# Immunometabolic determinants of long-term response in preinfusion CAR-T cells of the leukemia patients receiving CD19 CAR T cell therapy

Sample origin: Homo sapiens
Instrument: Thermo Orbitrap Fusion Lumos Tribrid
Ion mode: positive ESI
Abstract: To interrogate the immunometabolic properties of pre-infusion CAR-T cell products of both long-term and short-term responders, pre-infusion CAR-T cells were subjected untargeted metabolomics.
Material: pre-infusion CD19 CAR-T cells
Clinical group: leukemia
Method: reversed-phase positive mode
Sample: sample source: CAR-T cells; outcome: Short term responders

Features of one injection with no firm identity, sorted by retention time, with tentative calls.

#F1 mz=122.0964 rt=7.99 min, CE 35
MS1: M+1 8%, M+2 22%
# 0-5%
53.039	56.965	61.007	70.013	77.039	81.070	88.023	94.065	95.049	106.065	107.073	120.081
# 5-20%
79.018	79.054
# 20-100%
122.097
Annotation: Likely formula C8H11N ([M+H]+, ion C8H12N+).

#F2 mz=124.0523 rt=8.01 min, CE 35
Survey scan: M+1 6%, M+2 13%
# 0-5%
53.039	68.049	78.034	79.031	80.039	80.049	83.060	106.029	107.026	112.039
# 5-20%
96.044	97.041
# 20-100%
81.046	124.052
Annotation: Precursor loses HCN to 97.041, HNCO to 81.046. Low-mass fragments fit 96.044 C5H6NO+, 80.049 C5H6N+, 53.039 C4H5+. Candidate ion formulas, none certain: C3H11NO2P+ (score 0.10, explains 54%).

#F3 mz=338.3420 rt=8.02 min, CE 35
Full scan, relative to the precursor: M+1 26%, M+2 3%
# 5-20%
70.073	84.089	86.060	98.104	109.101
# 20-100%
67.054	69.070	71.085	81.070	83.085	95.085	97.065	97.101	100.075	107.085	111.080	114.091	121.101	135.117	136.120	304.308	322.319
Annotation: Likely formula C22H43NO ([M+H]+, ion C22H44NO+). Estimated probability 0.92.
Peak assignments: 135.117 = C10H15+; 121.101 = C9H13+; 114.091 = C6H12NO+; 111.080 = C7H11O+; 109.101 = C8H13+; 107.085 = C8H11+; 100.075 = C5H10NO+; 97.101 = C7H13+; 97.065 = C6H9O+; 95.085 = C7H11+; 86.060 = C4H8NO+; 83.085 = C6H11+; 81.070 = C6H9+; 71.085 = C5H11+; 69.070 = C5H9+; 67.054 = C5H7+

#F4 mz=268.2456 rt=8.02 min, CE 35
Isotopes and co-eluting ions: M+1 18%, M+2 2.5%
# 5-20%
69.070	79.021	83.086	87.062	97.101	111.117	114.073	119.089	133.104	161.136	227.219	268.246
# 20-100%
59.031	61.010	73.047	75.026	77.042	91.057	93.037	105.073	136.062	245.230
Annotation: Not annotated.

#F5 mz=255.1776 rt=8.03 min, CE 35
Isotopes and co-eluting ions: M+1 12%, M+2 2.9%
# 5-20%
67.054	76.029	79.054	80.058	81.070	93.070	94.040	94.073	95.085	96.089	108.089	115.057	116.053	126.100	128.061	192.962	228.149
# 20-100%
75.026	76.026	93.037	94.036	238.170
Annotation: Low-mass fragments fit 95.085 C7H11+, 93.070 C7H9+, 81.070 C6H9+, 79.054 C6H7+, 67.054 C5H7+.

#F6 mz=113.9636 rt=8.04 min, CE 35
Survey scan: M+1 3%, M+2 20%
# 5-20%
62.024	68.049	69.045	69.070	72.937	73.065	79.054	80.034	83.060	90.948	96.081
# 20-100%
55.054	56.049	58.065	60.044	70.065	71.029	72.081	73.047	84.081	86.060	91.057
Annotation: Not annotated.

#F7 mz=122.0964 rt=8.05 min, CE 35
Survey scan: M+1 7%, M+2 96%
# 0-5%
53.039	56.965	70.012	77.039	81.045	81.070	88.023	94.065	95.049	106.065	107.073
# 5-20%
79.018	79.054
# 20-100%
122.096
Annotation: Likely formula C8H11N ([M+H]+, ion C8H12N+).

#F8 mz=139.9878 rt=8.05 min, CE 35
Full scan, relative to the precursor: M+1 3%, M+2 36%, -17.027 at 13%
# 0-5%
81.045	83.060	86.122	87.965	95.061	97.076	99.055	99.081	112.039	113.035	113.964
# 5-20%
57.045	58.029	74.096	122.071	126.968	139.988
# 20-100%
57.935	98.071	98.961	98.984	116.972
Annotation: Likely inorganic or metal-containing ion. A better scan would help confirm this. Estimated probability 0.78.

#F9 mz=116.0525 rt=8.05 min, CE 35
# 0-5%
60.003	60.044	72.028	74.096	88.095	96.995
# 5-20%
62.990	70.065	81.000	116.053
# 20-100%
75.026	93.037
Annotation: Likely aluminium adduct ion: AlC3H9N2O+. Estimated probability 0.74.

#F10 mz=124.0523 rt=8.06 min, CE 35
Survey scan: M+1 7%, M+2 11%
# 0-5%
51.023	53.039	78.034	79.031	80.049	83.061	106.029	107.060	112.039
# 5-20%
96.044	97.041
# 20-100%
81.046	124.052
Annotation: Precursor loses HCN to 97.041, HNCO to 81.046. Low-mass fragments fit 96.044 C5H6NO+, 80.049 C5H6N+, 53.039 C4H5+. Candidate ion formulas, none certain: C3H11NO2P+ (score 0.13, explains 51%).

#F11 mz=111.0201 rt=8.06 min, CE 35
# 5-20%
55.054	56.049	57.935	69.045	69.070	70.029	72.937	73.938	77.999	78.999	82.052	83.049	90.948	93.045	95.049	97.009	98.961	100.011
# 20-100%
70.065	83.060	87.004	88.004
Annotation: Unassigned.

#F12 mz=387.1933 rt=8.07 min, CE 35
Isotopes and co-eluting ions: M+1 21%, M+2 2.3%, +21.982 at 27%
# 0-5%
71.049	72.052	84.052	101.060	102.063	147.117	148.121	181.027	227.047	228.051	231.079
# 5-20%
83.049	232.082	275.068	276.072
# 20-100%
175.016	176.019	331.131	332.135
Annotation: Tentative composition C21H27N2O5+. A better scan would help confirm this.

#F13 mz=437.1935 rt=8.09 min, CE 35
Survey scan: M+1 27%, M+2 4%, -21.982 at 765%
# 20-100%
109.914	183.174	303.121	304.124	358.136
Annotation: The ion is C24H30NaO6+. A better scan would help confirm this.

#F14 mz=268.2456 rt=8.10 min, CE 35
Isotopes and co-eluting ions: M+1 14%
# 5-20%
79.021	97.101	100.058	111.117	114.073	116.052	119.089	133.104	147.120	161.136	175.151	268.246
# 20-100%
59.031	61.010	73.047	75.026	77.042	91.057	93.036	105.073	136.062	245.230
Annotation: Not annotated.

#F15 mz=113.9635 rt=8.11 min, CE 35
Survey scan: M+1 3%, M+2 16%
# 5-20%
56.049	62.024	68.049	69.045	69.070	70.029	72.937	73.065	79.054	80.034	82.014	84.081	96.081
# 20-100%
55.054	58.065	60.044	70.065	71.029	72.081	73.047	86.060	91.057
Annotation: No confident match or formula.

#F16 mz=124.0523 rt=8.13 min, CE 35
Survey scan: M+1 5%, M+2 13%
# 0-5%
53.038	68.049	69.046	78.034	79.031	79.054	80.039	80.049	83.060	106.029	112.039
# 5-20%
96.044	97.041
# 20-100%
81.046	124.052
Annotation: Precursor loses HCN to 97.041, HNCO to 81.046. Low-mass fragments fit 96.044 C5H6NO+, 80.049 C5H6N+, 53.038 C4H5+. Candidate ion formulas, none certain: C3H11NO2P+ (score 0.11, explains 52%).

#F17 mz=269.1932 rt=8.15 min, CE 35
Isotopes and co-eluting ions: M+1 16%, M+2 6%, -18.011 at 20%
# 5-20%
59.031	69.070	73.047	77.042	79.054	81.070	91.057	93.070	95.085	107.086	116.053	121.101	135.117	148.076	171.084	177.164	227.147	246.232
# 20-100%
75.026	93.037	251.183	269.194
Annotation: Precursor loses H2O to 251.183. Candidate ion formulas, none certain: C16H29OS+ (score 0.88, explains 83%). If C16H29OS+: peaks explained: 251.183 C16H27S+, 227.147 C13H23OS+, 177.164 C13H21+, 171.084 C9H15OS+, 135.117 C10H15+, 121.101 C9H13+, 107.086 C8H11+, 95.085 C7H11+, 93.070 C7H9+, 93.037 C3H9OS+, 91.057 C4H11S+, 81.070 C6H9+, 79.054 C6H7+, 77.042 C3H9S+, 75.026 C3H7S+, 69.070 C5H9+.

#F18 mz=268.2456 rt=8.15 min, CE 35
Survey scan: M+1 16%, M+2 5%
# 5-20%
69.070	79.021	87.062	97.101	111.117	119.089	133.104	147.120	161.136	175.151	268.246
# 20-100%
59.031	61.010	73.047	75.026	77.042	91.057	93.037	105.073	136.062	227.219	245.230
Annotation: No annotation.

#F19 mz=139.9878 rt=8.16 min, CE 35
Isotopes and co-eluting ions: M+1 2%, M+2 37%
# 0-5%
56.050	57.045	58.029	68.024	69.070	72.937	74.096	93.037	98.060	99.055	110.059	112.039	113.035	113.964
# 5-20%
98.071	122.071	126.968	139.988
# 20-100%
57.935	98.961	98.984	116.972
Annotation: Likely inorganic or metal-containing ion. A better scan would help confirm this. Estimated probability 0.78.

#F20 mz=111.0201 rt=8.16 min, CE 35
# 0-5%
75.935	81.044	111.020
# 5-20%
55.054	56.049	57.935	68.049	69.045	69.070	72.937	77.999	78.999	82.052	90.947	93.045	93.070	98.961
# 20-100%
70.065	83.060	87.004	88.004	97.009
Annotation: No annotation.

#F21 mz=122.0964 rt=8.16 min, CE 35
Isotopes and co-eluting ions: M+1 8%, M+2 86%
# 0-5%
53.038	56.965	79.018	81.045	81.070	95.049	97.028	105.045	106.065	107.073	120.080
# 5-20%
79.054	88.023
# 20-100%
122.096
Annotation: Likely formula C8H11N ([M+H]+, ion C8H12N+).

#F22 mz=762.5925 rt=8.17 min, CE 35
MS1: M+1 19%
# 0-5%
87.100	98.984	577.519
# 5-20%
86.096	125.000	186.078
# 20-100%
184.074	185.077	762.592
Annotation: Probably PC 34:1, C42H82NO8P, as [M+H]+. What was isolated is the M+2 isotope of that ion. Estimated probability 0.87.
